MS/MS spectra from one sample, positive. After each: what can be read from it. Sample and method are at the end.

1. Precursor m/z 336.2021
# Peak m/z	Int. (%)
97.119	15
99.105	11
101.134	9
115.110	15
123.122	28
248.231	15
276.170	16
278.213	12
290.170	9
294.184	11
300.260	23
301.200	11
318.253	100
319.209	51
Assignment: Tentative composition C15H30NO7+. This ion alone may not settle the call. Much of the strong signal is not assigned to this ion. Retention time: 6.3 min.

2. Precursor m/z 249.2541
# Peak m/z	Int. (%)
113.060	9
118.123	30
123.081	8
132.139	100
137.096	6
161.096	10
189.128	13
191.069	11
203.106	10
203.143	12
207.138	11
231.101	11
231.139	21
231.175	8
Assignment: By mass alone: 132.139 C7H18NO+, 118.123 C6H16NO+. Retention time: 10.0 min.

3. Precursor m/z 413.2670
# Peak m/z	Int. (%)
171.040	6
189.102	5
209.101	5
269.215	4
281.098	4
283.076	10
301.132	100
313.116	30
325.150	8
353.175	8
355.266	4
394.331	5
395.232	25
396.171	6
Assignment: Tentative composition C24H38NaO4+. This scan alone may not settle the call. Retention time: 18.8 min.

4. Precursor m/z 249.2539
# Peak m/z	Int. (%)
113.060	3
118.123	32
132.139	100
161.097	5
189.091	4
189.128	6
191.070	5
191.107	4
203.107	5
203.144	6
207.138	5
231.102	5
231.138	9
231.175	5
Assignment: By mass alone: 132.139 C7H18NO+, 118.123 C6H16NO+. Retention time: 19.9 min.

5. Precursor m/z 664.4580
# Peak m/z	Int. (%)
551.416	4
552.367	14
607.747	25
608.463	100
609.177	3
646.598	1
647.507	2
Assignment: Tentative composition C42H64O4P+. The selected precursor is its M+1 isotope peak. Retention time: 21.6 min.

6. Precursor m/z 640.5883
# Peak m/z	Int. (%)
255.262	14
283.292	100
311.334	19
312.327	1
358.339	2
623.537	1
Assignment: Tentative composition C39H78NO5+. This scan alone may not settle the call. Much of the strong signal is not assigned to this ion. Retention time: 21.7 min.

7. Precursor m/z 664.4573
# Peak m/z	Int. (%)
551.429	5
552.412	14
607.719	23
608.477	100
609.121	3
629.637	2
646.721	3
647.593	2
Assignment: Tentative composition C42H64O4P+. The selected precursor is its M+1 isotope peak. Retention time: 22.2 min.

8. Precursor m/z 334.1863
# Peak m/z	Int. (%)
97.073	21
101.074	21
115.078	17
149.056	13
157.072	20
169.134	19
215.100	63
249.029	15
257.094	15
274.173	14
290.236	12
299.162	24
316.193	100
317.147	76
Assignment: By mass alone: 169.134 C9H17N2O+. Retention time: 23.5 min.

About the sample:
Instrument: LTQ Velos ETD
Method: LC-MS/MS lipidomics positive mode
Run type: blank
Title: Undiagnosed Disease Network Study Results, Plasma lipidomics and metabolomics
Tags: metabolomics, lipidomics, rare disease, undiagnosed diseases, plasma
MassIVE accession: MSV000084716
